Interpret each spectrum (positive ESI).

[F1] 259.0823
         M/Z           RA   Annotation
     70.0654           18
     84.0808           30
     86.0964           39
    120.0808           16
    129.1023           19
    130.0653           20     C9H8N+
    170.0712           30 C10H8N3+ (loss of C2H3NO3)
    188.0818          127 C10H10N3O+ (loss of C2HNO2)
    189.0853           17
    214.0610           15 C11H8N3O2+ (loss of CH3NO)
    216.0774           21 C11H10N3O2+ (loss of HNCO)
    232.0714          135 C11H10N3O3+ (loss of HCN)
    233.0746           21
    259.0820         1000 C12H11N4O3+ (precursor)
Identity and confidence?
Likely formula C12H10N4O3 ([M+H]+, ion C12H11N4O3+). Class: Pteridines and derivatives. Elutes at 122 s.
Structure candidates for C12H10N4O3 [M+H]+, most likely first: 11-hydroxylumichrome, Cc1cc2nc3[nH]c(=O)[nH]c(=O)c3nc2cc1CO: 17% | 8-methoxy-7-methyl-1H-benzo[g]pteridine-2,4-dione, COc1cc2nc3[nH]c(=O)[nH]c(=O)c3nc2cc1C: 4% | 8-(hydroxymethyl)-7-methyl-1H-benzo[g]pteridine-2,4-dione, Cc1cc2nc3c(=O)[nH]c(=O)nc-3[nH]c2cc1CO (in silico): 3% | none of these: 76%

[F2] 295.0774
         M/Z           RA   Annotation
     58.9954          116     C2H3S+
     72.0810           56    C4H10N+
     84.0808           56    C5H10N+
     86.0964          141    C5H12N+
     86.9899          115    C3H3OS+
    108.0113          349  C2H6NO2S+
    110.0713           53
    126.0220          510  C2H8NO3S+
    142.0686          242   C7H12NS+
    193.9942           84 C5H8NO3S2+
    212.0046          706 C5H10NO4S2+ (loss of C5H9N)
    213.0074           57
    213.9996           45 C8H8NO2S2+ (loss of C2H11NO2)
    295.0772         1000 C10H19N2O4S2+ (precursor)
Which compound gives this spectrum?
Likely formula C10H18N2O4S2 ([M+H]+, ion C10H19N2O4S2+). Class: Carboxylic acids and derivatives. Elutes at 123 s.
Structure candidates for C10H18N2O4S2 [M+H]+, most likely first: CCC(C)C1=NC(C(=O)NCCS(=O)(=O)O)CS1: 48% | none of these: 52%

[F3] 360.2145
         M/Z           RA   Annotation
     70.0654          226     C4H8N+
     72.0810         1000    C4H10N+
     84.0444           73    C4H6NO+
     86.0965          662    C5H12N+
    102.0550          150   C4H8NO2+
    129.1023           70  C6H13N2O+
    132.1019          103  C6H14NO2+
    183.1130           70 C9H15N2O2+
    185.1650           84 C10H21N2O+
    197.1288          112 C10H17N2O2+
    201.1236          397 C9H17N2O3+
    215.1390           78 C10H19N2O3+
    229.1180          346 C10H17N2O4+
    243.1334          193 C11H19N2O4+
What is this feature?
Likely formula C16H29N3O6 ([M+H]+, ion C16H30N3O6+). Elutes at 124 s.
Structure candidates for C16H29N3O6 [M+H]+, most likely first: Val-Glu-Ile, CCC(C)C(NC(=O)C(CCC(=O)O)NC(=O)C(N)C(C)C)C(=O)O: 7% | Glu-Val-Ile, CCC(C)C(NC(=O)C(NC(=O)C(N)CCC(=O)O)C(C)C)C(=O)O: 3% | none of these: 90%

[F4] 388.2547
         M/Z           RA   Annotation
     70.0654          294
     72.0810          348
     74.0602          209
     84.0808          129
     86.0964          574
     89.0597         1000    C4H9O2+
    110.0713           90
    116.0705           94
    120.0809          118
    129.1022          121
    133.0861          626   C6H13O3+
    177.1121          158   C8H17O4+
    234.1486          188
    371.2274          165 C16H35O9+ (loss of NH3)
What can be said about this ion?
Tentative composition C16H38NO9+. This spectrum alone may not be enough to confirm it. Elutes at 124 s.

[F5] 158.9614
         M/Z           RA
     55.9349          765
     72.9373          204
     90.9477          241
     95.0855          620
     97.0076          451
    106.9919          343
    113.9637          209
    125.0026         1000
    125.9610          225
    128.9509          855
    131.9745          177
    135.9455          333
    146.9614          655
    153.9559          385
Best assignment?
Reads as inorganic or metal-containing ion. Elutes at 126 s.

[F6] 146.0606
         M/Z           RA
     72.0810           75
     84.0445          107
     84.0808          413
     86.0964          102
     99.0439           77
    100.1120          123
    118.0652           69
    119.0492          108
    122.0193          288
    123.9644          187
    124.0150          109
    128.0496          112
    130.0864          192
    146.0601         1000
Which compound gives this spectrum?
Tentative composition C9H8NO+. Some main peaks are unassigned, so the spectrum may be mixed. Elutes at 129 s.

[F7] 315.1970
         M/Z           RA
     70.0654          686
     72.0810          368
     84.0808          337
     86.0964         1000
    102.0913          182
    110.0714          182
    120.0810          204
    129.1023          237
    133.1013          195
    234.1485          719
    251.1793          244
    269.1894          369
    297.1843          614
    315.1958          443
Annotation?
By mass alone: 133.1013 C10H13+, 86.0964 C5H12N+, 84.0808 C5H10N+, 72.0810 C4H10N+, 70.0654 C4H8N+. Possible markers: 86.0964 (leucine or isoleucine immonium), 84.0808 (lysine or pipecolate immonium), 70.0654 (proline immonium). No confident formula. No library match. Elutes at 129 s.

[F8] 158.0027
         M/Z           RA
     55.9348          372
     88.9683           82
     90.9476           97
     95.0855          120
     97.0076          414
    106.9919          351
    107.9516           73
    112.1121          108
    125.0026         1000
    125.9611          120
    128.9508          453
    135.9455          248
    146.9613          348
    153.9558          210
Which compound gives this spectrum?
No confident formula. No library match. Elutes at 129 s.

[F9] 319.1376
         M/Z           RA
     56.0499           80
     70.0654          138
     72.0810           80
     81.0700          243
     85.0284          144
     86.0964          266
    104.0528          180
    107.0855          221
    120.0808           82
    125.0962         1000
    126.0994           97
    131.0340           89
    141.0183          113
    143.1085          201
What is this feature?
By mass alone: 120.0808 C8H10N+, 107.0855 C8H11+, 86.0964 C5H12N+, 85.0284 C4H5O2+, 81.0700 C6H9+, 72.0810 C4H10N+, 70.0654 C4H8N+, 56.0499 C3H6N+. Possible markers: 86.0964 (leucine or isoleucine immonium). No confident formula. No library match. Elutes at 130 s.

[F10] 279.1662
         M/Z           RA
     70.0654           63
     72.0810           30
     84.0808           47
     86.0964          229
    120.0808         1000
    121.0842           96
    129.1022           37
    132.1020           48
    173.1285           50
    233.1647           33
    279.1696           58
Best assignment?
By mass alone: 86.0964 C5H12N+, 70.0654 C4H8N+. Possible markers: 86.0964 (leucine or isoleucine immonium). Tentative formulas, best first: C10H23N4O5+ 0.38. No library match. Elutes at 130 s.

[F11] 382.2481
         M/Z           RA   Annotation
     70.0654          134     C4H8N+
     72.0810          143    C4H10N+
     84.0808           78    C5H10N+
     86.0964          354    C5H12N+
    110.0713         1000    C5H8N3+
    120.0808          173    C8H10N+
    136.0759          131   C8H10NO+
    138.0663          113   C6H8N3O+
    178.1339          224  C10H16N3+
    223.1080          148 C11H15N2O3+
    223.1552          616 C11H19N4O+
    224.1585           92
    251.1498          442 C12H19N4O2+
    382.2444          128 C18H32N5O4+ (precursor)
Identity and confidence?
Likely formula C18H31N5O4 ([M+H]+, ion C18H32N5O4+). Elutes at 130 s.

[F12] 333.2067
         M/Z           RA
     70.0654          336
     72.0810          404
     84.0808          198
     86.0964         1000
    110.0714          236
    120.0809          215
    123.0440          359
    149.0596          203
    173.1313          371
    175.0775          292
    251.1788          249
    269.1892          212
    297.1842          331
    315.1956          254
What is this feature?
Precursor loses H2O to 315.1956. By mass alone: 120.0809 C8H10N+, 86.0964 C5H12N+, 84.0808 C5H10N+, 72.0810 C4H10N+, 70.0654 C4H8N+. Possible markers: 120.0809 (phenylalanine immonium), 86.0964 (leucine or isoleucine immonium), 84.0808 (lysine or pipecolate immonium). No confident formula. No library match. Elutes at 130 s.

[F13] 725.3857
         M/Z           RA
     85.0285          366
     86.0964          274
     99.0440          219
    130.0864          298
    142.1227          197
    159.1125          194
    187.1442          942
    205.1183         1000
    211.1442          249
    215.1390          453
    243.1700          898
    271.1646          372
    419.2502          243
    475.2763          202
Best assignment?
By mass alone: 86.0964 C5H12N+, 85.0285 C4H5O2+. Possible markers: 86.0964 (leucine or isoleucine immonium). No confident formula. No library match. Elutes at 131 s.

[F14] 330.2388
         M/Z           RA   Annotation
     70.0654           50     C4H8N+
     72.0810         1000    C4H10N+
     73.0843           43
     84.0808           31
     86.0964          208    C5H12N+
    132.1021           40
    171.1491          662  C9H19N2O+
    172.1527           72
    173.1284          116 C8H17N2O2+
    185.1651           75 C10H21N2O+
    199.1443          289 C10H19N2O2+
    200.1479           42
    231.1702           66 C11H23N2O3+ (loss of C5H9NO)
What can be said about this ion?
Likely formula C16H31N3O4 ([M+H]+, ion C16H32N3O4+). Elutes at 132 s.
Structure candidates for C16H31N3O4 [M+H]+, most likely first: Val-Val-Leu, CC(C)CC(NC(=O)C(NC(=O)C(N)C(C)C)C(C)C)C(=O)O: 29% | Val-Val-Ile, CCC(C)C(NC(=O)C(NC(=O)C(N)C(C)C)C(C)C)C(=O)O: 18% | none of these: 53%

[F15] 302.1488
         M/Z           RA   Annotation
     70.0654          309     C4H8N+
     72.0810          158    C4H10N+
     75.0555          141   C2H7N2O+
     84.0808          129    C5H10N+
     86.0964         1000    C5H12N+
    114.0551          152   C5H8NO2+
    116.0706          223  C5H10NO2+
    132.0809          162    C9H10N+
    132.1020          188  C6H14NO2+
    143.1180          961  C7H15N2O+
    159.0916          713  C10H11N2+
    170.0600          196   C11H8NO+
    171.1128          229 C8H15N2O2+
    285.1225          373 C16H17N2O3+ (loss of NH3)
What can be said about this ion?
[M+H]+ of C16H19N3O3; probably trp-pro, NC(Cc1c[nH]c2ccccc12)C(=O)N1CCCC1C(=O)O or a near isomer. Class: Carboxylic acids and derivatives. Elutes at 134 s.
Structure candidates for C16H19N3O3 [M+H]+, most likely first: trp-pro, NC(Cc1c[nH]c2ccccc12)C(=O)N1CCCC1C(=O)O: 79% | none of these: 21%

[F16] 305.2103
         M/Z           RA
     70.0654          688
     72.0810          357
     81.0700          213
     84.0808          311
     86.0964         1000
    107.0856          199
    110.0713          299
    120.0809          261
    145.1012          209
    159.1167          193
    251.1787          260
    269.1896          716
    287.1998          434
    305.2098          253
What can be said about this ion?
Precursor loses H2O to 287.1998, 2 H2O to 269.1896, 3 H2O to 251.1787. By mass alone: 159.1167 C12H15+, 145.1012 C11H13+, 107.0856 C8H11+, 86.0964 C5H12N+, 84.0808 C5H10N+, 81.0700 C6H9+, 72.0810 C4H10N+, 70.0654 C4H8N+. Possible markers: 86.0964 (leucine or isoleucine immonium), 84.0808 (lysine or pipecolate immonium), 70.0654 (proline immonium). No confident formula. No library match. Elutes at 134 s.

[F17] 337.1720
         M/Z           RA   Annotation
     70.0654          247     C4H8N+
     72.0810          385    C4H10N+
     84.0808          183    C5H10N+
     86.0965          347    C5H12N+
    120.0809          253    C8H10N+
    124.0759          186   C7H10NO+
    129.1023          113  C6H13N2O+
    136.0758          159   C8H10NO+
    138.0915         1000   C8H12NO+
    143.1180          247  C7H15N2O+
    171.1129          108 C8H15N2O2+
    196.0970          618 C10H14NO3+
    200.0920          554  C9H14NO4+
    234.1487          601 C14H20NO2+
Which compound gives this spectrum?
Tentative composition C15H26N2NaO5+. Another ion of the same compound would help confirm this. Elutes at 134 s.

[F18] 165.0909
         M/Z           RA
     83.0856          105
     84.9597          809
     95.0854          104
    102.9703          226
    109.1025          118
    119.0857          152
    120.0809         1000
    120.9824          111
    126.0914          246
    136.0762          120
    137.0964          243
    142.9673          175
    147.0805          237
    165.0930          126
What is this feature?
Precursor loses H2O to 147.0805, CO to 137.0964, CH2O2 to 119.0857. By mass alone: 136.0762 C8H10NO+, 120.0809 C8H10N+, 119.0857 C9H11+, 95.0854 C7H11+, 83.0856 C6H11+. Possible markers: 120.0809 (phenylalanine immonium). No confident formula. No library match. Elutes at 136 s.

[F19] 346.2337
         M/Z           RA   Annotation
     70.0654          110     C4H8N+
     72.0810           74    C4H10N+
     74.0602           83    C3H8NO+
     86.0964          377    C5H12N+
    101.0710          158   C4H9N2O+
    120.0809           64    C8H10N+
    142.1227           64   C8H16NO+
    187.1443         1000 C9H19N2O2+
    188.1477          123
    215.1390          221 C10H19N2O3+
    226.0861           62
    241.0967           73
    287.1021           76
    301.1173           69
Annotation?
[M+H]+ of C16H31N3O5; a weak lead is Thr-Leu-Ile, CCC(C)C(NC(=O)C(CC(C)C)NC(=O)C(N)C(C)O)C(=O)O or something close to it. Class: Polypeptides. Elutes at 137 s.
Structure candidates for C16H31N3O5 [M+H]+, most likely first: Thr-Ile-Ile, CCC(C)C(NC(=O)C(NC(=O)C(N)C(C)O)C(C)CC)C(=O)O: 13% | Thr-Ile-Leu, CCC(C)C(NC(=O)C(N)C(C)O)C(=O)NC(CC(C)C)C(=O)O: 7% | Thr-Leu-Ile, CCC(C)C(NC(=O)C(CC(C)C)NC(=O)C(N)C(C)O)C(=O)O: 5% | none of these: 75%

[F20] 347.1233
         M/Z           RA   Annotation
     70.0654          241     C4H8N+
     72.0810          137    C4H10N+
     86.0964          621    C5H12N+
    138.0552          161   C7H8NO2+
    166.0499          182   C8H8NO3+
    182.0813          171  C9H12NO3+
    187.1443          668
    215.1391          194
    226.0862          178 C14H12NO2+
    241.0971          210 C14H13N2O2+
    269.0971          126
    287.1021          263 C15H15N2O4+ (loss of C2H4O2)
    301.1175          239 C16H17N2O4+ (loss of CH2O2)
    347.1236         1000 C17H19N2O6+ (precursor)
What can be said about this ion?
Tentative composition C17H19N2O6+. Elutes at 138 s.

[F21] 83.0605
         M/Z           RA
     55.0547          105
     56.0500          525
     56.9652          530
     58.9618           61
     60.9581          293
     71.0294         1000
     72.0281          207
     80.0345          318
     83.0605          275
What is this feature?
The ion is C4H7N2+. This scan alone may not settle the call. Some main peaks are unassigned, so the spectrum may be mixed. Elutes at 139 s.

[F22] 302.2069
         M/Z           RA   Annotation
     69.0702           33
     70.0654           52     C4H8N+
     75.0555          113   C2H7N2O+
     86.0965         1000    C5H12N+
     87.0997           63
    120.0808           84    C8H10N+
    129.1023           44  C6H13N2O+
    132.1021          150  C6H14NO2+
    143.1180          947  C7H15N2O+
    144.1216           83
    171.1127          238 C8H15N2O2+
    189.1235           76 C8H17N2O3+
Annotation?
[M+H]+ of C14H27N3O4; a weak lead is Gly-Leu-Ile, CCC(C)C(NC(=O)C(CC(C)C)NC(=O)CN)C(=O)O or something close to it. Elutes at 139 s.
Structure candidates for C14H27N3O4 [M+H]+, most likely first: Gly-Ile-Ile, CCC(C)C(NC(=O)C(NC(=O)CN)C(C)CC)C(=O)O: 17% | Gly-Leu-Ile, CCC(C)C(NC(=O)C(CC(C)C)NC(=O)CN)C(=O)O: 5% | Gly-Ile-Leu, CCC(C)C(NC(=O)CN)C(=O)NC(CC(C)C)C(=O)O: 4% | none of these: 74%

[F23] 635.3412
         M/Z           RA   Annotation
     70.0654         1000     C4H8N+
     71.0687           39
     86.0964          305    C5H12N+
     98.0600           40
    126.0551           63   C6H8NO2+
    183.1493           48 C10H19N2O+
    195.1129           45 C10H15N2O2+
    199.1080           40 C9H15N2O3+
    211.1441           53 C11H19N2O2+
    217.1182          442 C9H17N2O4+
    218.1216           44
    296.1594           74 C14H22N3O4+
    314.1700          719 C14H24N3O5+
    315.1731          131
Annotation?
Likely formula C30H46N6O9 ([M+H]+, ion C30H47N6O9+). Elutes at 140 s.
Structure candidates for C30H46N6O9 [M+H]+, most likely first: CC(C)CC(NC(=O)C1CCCN1C(=O)C1CCC(=O)N1)C(=O)N1CCCC1C(=O)N1CCCC1C(=O)NC(C(=O)O)C(C)O (in silico): 12% | none of these: 88%

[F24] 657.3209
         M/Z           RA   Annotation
     70.0654          619     C4H8N+
     72.0810          223    C4H10N+
     84.0444          118    C4H6NO+
     86.0965          575    C5H12N+
    101.0720           81   C4H9N2O+
    120.0823          103
    136.0778           95
    230.1173           99 C14H16NO2+
    274.1568           91
    459.2197          145
    556.2741          266
    557.2864           84
    595.3191          134
    657.3215         1000 C30H46N6NaO9+ (precursor)
Identity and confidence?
Likely formula C30H46N6O9 ([M+Na]+, ion C30H46N6NaO9+). Another ion of the same compound would help confirm this. Elutes at 141 s.

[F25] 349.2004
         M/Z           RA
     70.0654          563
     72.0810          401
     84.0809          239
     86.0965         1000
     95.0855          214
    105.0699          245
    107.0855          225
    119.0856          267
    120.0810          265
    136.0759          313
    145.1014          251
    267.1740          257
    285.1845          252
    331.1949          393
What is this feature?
Precursor loses CH2O2 + H2O to 285.1845. By mass alone: 145.1014 C11H13+, 120.0810 C8H10N+, 119.0856 C9H11+, 107.0855 C8H11+, 105.0699 C8H9+, 95.0855 C7H11+, 86.0965 C5H12N+, 84.0809 C5H10N+, 72.0810 C4H10N+, 70.0654 C4H8N+. Possible markers: 120.0810 (phenylalanine immonium), 86.0965 (leucine or isoleucine immonium), 84.0809 (lysine or pipecolate immonium). No confident formula. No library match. Elutes at 142 s.

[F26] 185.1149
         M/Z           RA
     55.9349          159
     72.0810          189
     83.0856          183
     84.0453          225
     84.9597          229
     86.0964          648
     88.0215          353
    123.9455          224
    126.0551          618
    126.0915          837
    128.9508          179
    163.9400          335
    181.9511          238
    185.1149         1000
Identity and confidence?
No confident formula. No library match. Elutes at 143 s.

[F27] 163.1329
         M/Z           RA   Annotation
     73.0650         1000 C4H9O+ (loss of C4H10O2)
     74.0683           59
     89.0597          157 C4H9O2+ (loss of C4H10O)
    116.9662           59
    117.0911          240 C6H13O2+ (loss of C2H6O)
    136.0759          358
    139.9823          117
Which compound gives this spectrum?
Likely Diethylene glycol diethyl ether, CCOCCOCCOCC (C8H18O3, [M+H]+). Class: Organooxygen compounds. Elutes at 144 s.
Structure candidates for C8H18O3 [M+H]+, most likely first: Diethylene glycol diethyl ether, CCOCCOCCOCC: 72% | none of these: 28%

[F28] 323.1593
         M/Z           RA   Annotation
     86.0964           61    C5H12N+
    124.0758          195   C7H10NO+
    136.0758           93   C8H10NO+
    164.0704         1000  C9H10NO2+
    165.0739           83
    182.0812          780  C9H12NO3+
    183.0846           68
Best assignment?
Tentative composition C16H23N2O5+. Elutes at 144 s.

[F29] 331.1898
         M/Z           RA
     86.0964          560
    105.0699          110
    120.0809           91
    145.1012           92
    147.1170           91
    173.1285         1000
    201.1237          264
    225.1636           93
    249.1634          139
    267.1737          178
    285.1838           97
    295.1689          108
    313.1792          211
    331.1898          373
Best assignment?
Precursor loses H2O to 313.1792, 2 H2O to 295.1689, CH2O2 + H2O to 267.1737. By mass alone: 147.1170 C11H15+, 145.1012 C11H13+, 120.0809 C8H10N+, 105.0699 C8H9+, 86.0964 C5H12N+. Possible markers: 86.0964 (leucine or isoleucine immonium). No confident formula. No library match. Elutes at 144 s.

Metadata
Species: Mus musculus
Mass spectrometer: Q-Exactive
Preparation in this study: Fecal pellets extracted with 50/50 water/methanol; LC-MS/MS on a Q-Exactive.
Medium: high-fat diet
Extract: 50/50 water/methanol
Dose: 4 weeks
Genotype: LDLR knockout
Setting: In chamber
Cage: 10
Latitude and longitude as deposited: 32.84 N, 117.26 W
Time: collection 4
Material: feces
Treatment: intermittent hypoxia (IHH)
Study: Mouse Fecal Metabolites
Repository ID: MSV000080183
